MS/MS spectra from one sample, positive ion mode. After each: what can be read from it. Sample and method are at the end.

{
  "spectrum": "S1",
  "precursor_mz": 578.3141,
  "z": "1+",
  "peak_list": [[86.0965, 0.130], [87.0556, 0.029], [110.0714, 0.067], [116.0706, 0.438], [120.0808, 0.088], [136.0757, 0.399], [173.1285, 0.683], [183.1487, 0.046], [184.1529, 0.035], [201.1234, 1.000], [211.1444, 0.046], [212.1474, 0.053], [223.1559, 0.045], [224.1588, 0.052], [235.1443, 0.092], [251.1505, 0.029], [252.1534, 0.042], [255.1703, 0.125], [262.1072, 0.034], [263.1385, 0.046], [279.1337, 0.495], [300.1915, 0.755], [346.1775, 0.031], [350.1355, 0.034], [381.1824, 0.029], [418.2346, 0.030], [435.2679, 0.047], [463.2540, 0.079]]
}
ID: Small ions: 173.1285 C8H17N2O2+, 136.0757 C8H10NO+, 120.0808 C8H10N+, 116.0706 C5H10NO2+, 110.0714 C5H8N3+, 86.0965 C5H12N+. Often a marker: 136.0757 (tyrosine immonium); isomers are possible. Formula: undetermined. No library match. Eluted at 2.5 min.

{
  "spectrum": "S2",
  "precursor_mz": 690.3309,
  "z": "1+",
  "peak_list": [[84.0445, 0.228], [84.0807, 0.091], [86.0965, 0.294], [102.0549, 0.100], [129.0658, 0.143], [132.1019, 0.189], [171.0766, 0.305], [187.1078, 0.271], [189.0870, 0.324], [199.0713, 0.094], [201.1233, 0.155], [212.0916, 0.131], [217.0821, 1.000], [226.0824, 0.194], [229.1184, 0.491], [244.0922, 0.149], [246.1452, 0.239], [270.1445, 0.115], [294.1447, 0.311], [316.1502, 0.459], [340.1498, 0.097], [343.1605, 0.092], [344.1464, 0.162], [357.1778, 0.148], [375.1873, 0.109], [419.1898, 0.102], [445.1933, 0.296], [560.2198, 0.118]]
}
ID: Tentative composition C28H48N7O13+. Eluted at 2.0 min.
Peak assignments: 560.2198 C22H34N5O12+; 357.1778 C15H25N4O6+; 340.1498 C15H22N3O6+; 316.1502 C13H22N3O6+; 294.1447 C14H20N3O4+; 270.1445 C12H20N3O4+; 246.1452 C10H20N3O4+; 244.0922 C9H14N3O5+; 229.1184 C10H17N2O4+; 226.0824 C9H12N3O4+; 217.0821 C8H13N2O5+; 212.0916 C10H14NO4+; 201.1233 C9H17N2O3+; 199.0713 C8H11N2O4+; 189.0870 C7H13N2O4+; 187.1078 C8H15N2O3+; 171.0766 C7H11N2O3+; 132.1019 C6H14NO2+; 129.0658 C5H9N2O2+; 102.0549 C4H8NO2+; 86.0965 C5H12N+; 84.0807 C5H10N+; 84.0445 C4H6NO+

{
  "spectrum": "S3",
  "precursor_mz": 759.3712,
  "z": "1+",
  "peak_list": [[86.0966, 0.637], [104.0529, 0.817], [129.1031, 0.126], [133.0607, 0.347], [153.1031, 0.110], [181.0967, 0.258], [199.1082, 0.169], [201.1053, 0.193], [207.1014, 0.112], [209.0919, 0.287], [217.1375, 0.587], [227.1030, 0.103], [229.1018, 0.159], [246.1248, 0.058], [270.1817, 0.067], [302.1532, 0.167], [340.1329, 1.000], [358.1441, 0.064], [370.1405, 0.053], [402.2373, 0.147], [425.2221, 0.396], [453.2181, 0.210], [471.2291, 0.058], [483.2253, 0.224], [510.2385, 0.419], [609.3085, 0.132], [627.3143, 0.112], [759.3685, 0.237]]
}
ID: Tentative composition C32H55N8O11S+. Eluted at 2.2 min.
Candidates for C32H54N8O11S [M+H]+, with the chance of each: CSCCC(NC(=O)C1CCCN1C(=O)C(N)CCC(=O)O)C(=O)NC(CC(C)C)C(=O)NCC(=O)NC(C(=O)NC(CC(N)=O)C(=O)O)C(C)C (in silico), p=0.16; something else, p=0.84
Peak assignments: 759.3685 C32H55N8O11S+ (precursor); 270.1817 C13H24N3O3+; 229.1018 C18H13+; 217.1375 C10H21N2OS+; 181.0967 C9H13N2O2+; 153.1031 C8H13N2O+; 133.0607 C4H9N2O3+; 129.1031 C6H13N2O+; 104.0529 C4H10NS+; 86.0966 C5H12N+

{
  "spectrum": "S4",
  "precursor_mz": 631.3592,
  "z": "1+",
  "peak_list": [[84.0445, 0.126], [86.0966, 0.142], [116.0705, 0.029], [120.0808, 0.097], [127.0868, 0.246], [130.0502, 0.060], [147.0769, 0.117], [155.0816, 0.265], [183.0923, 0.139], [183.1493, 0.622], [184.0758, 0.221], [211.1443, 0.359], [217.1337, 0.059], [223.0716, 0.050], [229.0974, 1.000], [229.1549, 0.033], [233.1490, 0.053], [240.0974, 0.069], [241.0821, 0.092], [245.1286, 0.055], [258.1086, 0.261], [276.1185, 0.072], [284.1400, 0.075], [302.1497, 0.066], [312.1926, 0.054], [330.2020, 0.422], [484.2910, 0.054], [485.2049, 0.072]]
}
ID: Small ions: 155.0816 C7H11N2O2+, 147.0769 C5H11N2O3+, 130.0502 C5H8NO3+, 127.0868 C6H11N2O+, 120.0808 C8H10N+, 86.0966 C5H12N+, 84.0445 C4H6NO+. Formula: undetermined. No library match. Eluted at 2.6 min.

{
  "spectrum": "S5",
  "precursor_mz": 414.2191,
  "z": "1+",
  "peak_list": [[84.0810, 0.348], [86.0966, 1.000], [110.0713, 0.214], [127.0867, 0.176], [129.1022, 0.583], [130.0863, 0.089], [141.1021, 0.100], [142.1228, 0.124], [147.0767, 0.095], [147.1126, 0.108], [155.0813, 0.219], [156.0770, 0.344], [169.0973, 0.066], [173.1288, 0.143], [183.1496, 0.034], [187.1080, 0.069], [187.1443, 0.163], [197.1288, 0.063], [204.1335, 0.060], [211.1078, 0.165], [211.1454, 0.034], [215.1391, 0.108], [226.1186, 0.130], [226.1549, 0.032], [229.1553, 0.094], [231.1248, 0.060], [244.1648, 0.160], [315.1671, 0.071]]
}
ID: Small ions: 173.1288 C8H17N2O2+, 169.0973 C8H13N2O2+, 156.0770 C6H10N3O2+, 155.0813 C7H11N2O2+, 147.1126 C6H15N2O2+, 147.0767 C5H11N2O3+, 142.1228 C8H16NO+, 141.1021 C7H13N2O+, 130.0863 C6H12NO2+, 129.1022 C6H13N2O+, 127.0867 C6H11N2O+, 110.0713 C5H8N3+, 86.0966 C5H12N+, 84.0810 C5H10N+. Often a marker: 110.0713 (histidine immonium), 86.0966 (leucine or isoleucine immonium), 84.0810 (lysine or pipecolate immonium); isomers are possible. Formula: undetermined. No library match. Eluted at 0.6 min.

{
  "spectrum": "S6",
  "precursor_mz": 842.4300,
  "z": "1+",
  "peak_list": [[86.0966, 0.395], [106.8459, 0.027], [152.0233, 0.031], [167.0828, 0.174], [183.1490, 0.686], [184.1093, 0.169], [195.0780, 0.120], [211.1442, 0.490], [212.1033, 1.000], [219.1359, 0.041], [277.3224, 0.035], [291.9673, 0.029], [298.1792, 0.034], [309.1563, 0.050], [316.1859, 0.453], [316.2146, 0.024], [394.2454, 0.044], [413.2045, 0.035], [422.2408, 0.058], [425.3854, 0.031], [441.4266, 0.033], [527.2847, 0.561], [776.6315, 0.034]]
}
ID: Tentative composition C36H60N9O14+. Eluted at 2.3 min.
Peak assignments: 219.1359 C10H15N6+; 212.1033 C9H14N3O3+; 211.1442 C11H19N2O2+; 183.1490 C10H19N2O+; 86.0966 C5H12N+

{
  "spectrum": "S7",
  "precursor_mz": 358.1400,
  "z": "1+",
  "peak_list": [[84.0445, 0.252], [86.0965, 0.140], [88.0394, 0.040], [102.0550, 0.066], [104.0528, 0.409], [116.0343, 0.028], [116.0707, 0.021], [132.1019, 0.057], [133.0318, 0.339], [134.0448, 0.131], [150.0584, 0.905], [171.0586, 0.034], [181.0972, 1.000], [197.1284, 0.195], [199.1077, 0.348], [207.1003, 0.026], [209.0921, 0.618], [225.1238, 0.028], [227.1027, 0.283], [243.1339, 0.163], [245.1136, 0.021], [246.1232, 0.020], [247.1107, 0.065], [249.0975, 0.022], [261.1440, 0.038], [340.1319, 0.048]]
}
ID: Small ions: 132.1019 C6H14NO2+, 102.0550 C4H8NO2+, 86.0965 C5H12N+, 84.0445 C4H6NO+. Often a marker: 84.0445 (glutamate or glutamine fragment); isomers are possible. Formula: undetermined. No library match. Eluted at 1.7 min.

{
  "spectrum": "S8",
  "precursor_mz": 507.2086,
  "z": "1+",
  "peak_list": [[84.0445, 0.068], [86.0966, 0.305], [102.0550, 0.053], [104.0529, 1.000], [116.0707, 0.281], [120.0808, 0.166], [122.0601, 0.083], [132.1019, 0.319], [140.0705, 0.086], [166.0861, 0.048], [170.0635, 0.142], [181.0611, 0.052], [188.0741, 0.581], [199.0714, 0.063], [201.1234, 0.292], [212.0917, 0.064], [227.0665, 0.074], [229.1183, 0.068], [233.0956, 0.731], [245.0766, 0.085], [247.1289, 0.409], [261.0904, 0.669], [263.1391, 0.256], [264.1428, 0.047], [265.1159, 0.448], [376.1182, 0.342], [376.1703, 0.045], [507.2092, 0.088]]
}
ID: Small ions: 140.0705 C7H10NO2+, 132.1019 C6H14NO2+, 122.0601 C7H8NO+, 120.0808 C8H10N+, 116.0707 C5H10NO2+, 102.0550 C4H8NO2+, 86.0966 C5H12N+, 84.0445 C4H6NO+. Often a marker: 120.0808 (phenylalanine immonium), 86.0966 (leucine or isoleucine immonium); isomers are possible. Formula: undetermined. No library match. Eluted at 2.0 min.

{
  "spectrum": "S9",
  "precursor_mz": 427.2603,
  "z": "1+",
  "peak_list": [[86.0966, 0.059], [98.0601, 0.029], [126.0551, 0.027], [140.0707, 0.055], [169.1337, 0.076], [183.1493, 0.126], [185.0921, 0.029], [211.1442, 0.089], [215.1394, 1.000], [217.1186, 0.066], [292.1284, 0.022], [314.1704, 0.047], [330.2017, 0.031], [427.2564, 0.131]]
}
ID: Small ions: 169.1337 C9H17N2O+, 140.0707 C7H10NO2+, 86.0966 C5H12N+. Ranked ion formulas (unconfirmed): C25H35N2O4+ (77% of fragment height). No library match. Eluted at 1.6 min.

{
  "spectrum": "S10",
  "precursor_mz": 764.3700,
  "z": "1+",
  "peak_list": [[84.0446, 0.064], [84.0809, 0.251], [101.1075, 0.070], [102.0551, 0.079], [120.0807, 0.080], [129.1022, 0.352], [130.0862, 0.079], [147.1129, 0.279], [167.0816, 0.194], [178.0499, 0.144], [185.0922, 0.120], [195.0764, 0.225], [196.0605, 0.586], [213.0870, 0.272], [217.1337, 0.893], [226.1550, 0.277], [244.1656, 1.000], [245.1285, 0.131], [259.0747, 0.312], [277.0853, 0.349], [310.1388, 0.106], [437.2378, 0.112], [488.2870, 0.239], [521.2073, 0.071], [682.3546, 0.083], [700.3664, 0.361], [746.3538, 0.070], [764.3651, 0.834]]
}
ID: Small ions: 167.0816 C8H11N2O2+, 147.1129 C6H15N2O2+, 130.0862 C6H12NO2+, 129.1022 C6H13N2O+, 120.0807 C8H10N+, 102.0551 C4H8NO2+, 101.1075 C5H13N2+, 84.0809 C5H10N+, 84.0446 C4H6NO+. Often a marker: 84.0809 (lysine or pipecolate immonium); isomers are possible. Formula: undetermined. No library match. Eluted at 1.7 min.

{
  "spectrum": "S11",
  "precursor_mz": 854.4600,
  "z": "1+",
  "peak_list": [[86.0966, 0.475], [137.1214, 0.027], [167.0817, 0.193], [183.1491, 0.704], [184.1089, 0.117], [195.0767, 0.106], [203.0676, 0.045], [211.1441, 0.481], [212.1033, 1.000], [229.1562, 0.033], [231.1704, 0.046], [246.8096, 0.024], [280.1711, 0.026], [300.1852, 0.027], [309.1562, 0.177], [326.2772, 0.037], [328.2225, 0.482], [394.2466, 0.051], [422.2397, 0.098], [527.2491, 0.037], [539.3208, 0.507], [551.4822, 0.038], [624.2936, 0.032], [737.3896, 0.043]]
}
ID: Ion C38H64N9O13+, likely [M+H]+ of C38H63N9O13; structure open. Eluted at 2.6 min.
Peak assignments: 328.2225 C16H30N3O4+; 231.1704 C11H23N2O3+; 212.1033 C9H14N3O3+; 211.1441 C11H19N2O2+; 203.0676 C8H7N6O+; 195.0767 C9H11N2O3+; 184.1089 C8H14N3O2+; 183.1491 C10H19N2O+; 167.0817 C8H11N2O2+; 86.0966 C5H12N+

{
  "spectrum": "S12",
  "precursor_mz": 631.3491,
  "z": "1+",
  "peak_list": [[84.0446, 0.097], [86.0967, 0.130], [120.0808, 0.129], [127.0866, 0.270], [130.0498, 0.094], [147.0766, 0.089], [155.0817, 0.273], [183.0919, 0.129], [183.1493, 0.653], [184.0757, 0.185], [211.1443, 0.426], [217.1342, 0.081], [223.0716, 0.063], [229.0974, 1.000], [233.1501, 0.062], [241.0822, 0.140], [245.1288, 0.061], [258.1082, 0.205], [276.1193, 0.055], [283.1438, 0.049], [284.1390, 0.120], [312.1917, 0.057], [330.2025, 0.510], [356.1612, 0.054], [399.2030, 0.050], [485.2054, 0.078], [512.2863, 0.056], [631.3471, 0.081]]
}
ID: Small ions: 155.0817 C7H11N2O2+, 147.0766 C5H11N2O3+, 130.0498 C5H8NO3+, 127.0866 C6H11N2O+, 120.0808 C8H10N+, 86.0967 C5H12N+, 84.0446 C4H6NO+. Formula: undetermined. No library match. Eluted at 2.6 min.

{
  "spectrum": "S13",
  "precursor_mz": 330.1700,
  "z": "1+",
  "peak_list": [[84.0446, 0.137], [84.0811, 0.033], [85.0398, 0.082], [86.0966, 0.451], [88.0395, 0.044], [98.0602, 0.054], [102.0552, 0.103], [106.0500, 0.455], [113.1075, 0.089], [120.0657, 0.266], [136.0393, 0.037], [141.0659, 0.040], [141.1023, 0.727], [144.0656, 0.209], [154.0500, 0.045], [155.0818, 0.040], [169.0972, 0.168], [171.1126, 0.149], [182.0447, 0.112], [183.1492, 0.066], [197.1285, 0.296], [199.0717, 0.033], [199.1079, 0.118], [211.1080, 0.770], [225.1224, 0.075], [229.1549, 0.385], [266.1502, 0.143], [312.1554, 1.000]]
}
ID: Small ions: 169.0972 C8H13N2O2+, 144.0656 C6H10NO3+, 141.1023 C7H13N2O+, 120.0657 C4H10NO3+, 113.1075 C6H13N2+, 106.0500 C3H8NO3+, 102.0552 C4H8NO2+, 98.0602 C5H8NO+, 86.0966 C5H12N+, 85.0398 C3H5N2O+, 84.0446 C4H6NO+. Often a marker: 86.0966 (leucine or isoleucine immonium); isomers are possible. Formula: undetermined. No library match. Eluted at 1.5 min.

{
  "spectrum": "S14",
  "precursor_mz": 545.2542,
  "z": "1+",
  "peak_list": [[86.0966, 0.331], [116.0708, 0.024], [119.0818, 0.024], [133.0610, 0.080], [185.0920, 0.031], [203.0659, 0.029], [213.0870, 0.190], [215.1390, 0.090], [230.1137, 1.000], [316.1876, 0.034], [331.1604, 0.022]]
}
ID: Tentative composition C22H37N6O10+. A better scan would help confirm this. Eluted at 1.2 min.
Peak assignments: 230.1137 C9H16N3O4+; 215.1390 C10H19N2O3+; 213.0870 C9H13N2O4+; 133.0610 C4H9N2O3+; 86.0966 C5H12N+

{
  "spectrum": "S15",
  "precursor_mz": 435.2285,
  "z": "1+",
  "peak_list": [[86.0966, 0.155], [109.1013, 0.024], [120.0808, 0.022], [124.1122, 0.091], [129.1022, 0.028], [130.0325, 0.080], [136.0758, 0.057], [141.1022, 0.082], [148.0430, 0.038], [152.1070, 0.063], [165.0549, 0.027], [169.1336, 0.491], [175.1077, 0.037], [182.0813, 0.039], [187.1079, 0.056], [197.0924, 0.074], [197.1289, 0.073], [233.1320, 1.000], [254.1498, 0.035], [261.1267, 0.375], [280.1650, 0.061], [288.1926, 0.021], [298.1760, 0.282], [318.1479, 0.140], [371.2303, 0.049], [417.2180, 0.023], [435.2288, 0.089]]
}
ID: Ion C18H35N4O6S+, likely [M+H]+ of C18H34N4O6S; structure open. Eluted at 1.9 min.
Peak assignments: 435.2288 C18H35N4O6S+ (precursor); 371.2303 C17H31N4O5+ (CH4OS lost); 318.1479 C13H24N3O4S+; 298.1760 C14H24N3O4+; 280.1650 C14H22N3O3+; 261.1267 C11H21N2O3S+; 197.1289 C10H17N2O2+; 197.0924 C9H13N2O3+; 187.1079 C8H15N2O3+; 169.1336 C9H17N2O+; 152.1070 C9H14NO+; 141.1022 C7H13N2O+; 136.0758 C8H10NO+; 130.0325 C5H8NOS+; 124.1122 C8H14N+; 86.0966 C5H12N+

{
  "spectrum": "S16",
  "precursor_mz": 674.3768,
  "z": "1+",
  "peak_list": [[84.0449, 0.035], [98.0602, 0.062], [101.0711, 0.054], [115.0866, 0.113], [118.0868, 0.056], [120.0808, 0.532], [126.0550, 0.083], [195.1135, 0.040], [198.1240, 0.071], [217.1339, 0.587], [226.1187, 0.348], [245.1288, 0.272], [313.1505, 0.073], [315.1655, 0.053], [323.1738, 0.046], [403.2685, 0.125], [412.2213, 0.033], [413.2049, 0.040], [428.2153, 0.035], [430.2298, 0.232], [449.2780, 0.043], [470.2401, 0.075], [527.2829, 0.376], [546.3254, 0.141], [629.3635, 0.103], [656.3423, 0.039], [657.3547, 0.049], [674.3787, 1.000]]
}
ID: Small ions: 126.0550 C6H8NO2+, 120.0808 C8H10N+, 118.0868 C5H12NO2+, 115.0866 C5H11N2O+, 101.0711 C4H9N2O+, 98.0602 C5H8NO+, 84.0449 C4H6NO+. Often a marker: 120.0808 (phenylalanine immonium); isomers are possible. Formula: undetermined. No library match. Eluted at 2.2 min.

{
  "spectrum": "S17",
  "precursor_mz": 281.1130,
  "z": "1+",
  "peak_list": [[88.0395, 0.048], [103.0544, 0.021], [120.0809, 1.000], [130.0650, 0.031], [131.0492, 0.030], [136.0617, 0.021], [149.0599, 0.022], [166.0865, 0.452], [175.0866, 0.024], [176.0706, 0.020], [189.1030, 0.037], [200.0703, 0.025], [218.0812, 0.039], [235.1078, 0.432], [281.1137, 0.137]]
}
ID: [M+H]+ of C13H16N2O5; best candidate, uncertain: beta-aspartyl-phenylalanine, NC(CC(=O)NC(Cc1ccccc1)C(=O)O)C(=O)O. Eluted at 1.3 min.
Candidates for C13H16N2O5 [M+H]+, with the chance of each: beta-aspartyl-phenylalanine, NC(CC(=O)NC(Cc1ccccc1)C(=O)O)C(=O)O, p=0.59; Asp-Phe, NC(CC(=O)O)C(=O)NC(Cc1ccccc1)C(=O)O, p=0.05; something else, p=0.36
Peak assignments: 281.1137 C13H17N2O5+ (precursor); 235.1078 C12H15N2O3+ (CH2O2 lost); 166.0865 C9H12NO2+; 120.0809 C8H10N+; 88.0395 C3H6NO2+

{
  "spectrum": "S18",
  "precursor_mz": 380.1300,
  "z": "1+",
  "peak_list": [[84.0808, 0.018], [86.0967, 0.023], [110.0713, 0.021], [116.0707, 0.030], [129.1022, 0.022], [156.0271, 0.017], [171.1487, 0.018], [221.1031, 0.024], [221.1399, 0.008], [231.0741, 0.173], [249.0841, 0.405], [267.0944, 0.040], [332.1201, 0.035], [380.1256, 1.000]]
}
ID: Small ions: 129.1022 C6H13N2O+, 116.0707 C5H10NO2+, 110.0713 C5H8N3+, 86.0967 C5H12N+. Formula: undetermined. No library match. Eluted at 1.7 min.

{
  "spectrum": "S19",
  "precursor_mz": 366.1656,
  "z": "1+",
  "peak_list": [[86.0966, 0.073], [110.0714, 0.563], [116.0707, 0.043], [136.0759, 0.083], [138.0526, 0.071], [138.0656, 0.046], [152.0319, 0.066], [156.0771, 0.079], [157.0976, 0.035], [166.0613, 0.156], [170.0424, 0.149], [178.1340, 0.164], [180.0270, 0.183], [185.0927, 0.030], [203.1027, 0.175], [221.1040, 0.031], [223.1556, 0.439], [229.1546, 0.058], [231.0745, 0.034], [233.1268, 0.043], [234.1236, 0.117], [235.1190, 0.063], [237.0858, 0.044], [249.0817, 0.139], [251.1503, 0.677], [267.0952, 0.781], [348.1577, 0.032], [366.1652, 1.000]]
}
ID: Ion C15H25N3NaO6+, likely [M+Na]+ of C15H25N3O6; structure open. Eluted at 0.8 min.
Candidates for C15H25N3O6 [M+Na]+, with the chance of each: Pro-Glu-Val, CC(C)C(NC(=O)C(CCC(=O)O)NC(=O)C1CCCN1)C(=O)O, p=0.49; something else, p=0.51
Peak assignments: 366.1652 C15H25N3NaO6+ (precursor); 267.0952 C10H16N2NaO5+ (C5H9NO lost); 234.1236 C12H16N3O2+; 233.1268 C11H18N2NaO2+; 231.0745 C10H12N2NaO3+; 229.1546 C11H21N2O3+; 203.1027 C8H15N2O4+; 180.0270 C6H7NNaO4+; 178.1340 C10H16N3+; 170.0424 C5H9NNaO4+; 166.0613 C7H8N3O2+; 157.0976 C7H13N2O2+; 156.0771 C6H10N3O2+; 152.0319 C5H7NNaO3+; 138.0656 C6H8N3O+; 138.0526 C5H9NNaO2+; 136.0759 C8H10NO+; 116.0707 C5H10NO2+; 110.0714 C5H8N3+; 86.0966 C5H12N+

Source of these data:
Organisms in the study include: Pseudomonas, Bacillus
Acquired on: Q Exactive
Sample: medium: LB agar; time: 96 h
Title: Pseud Bac timecourse 2
Repository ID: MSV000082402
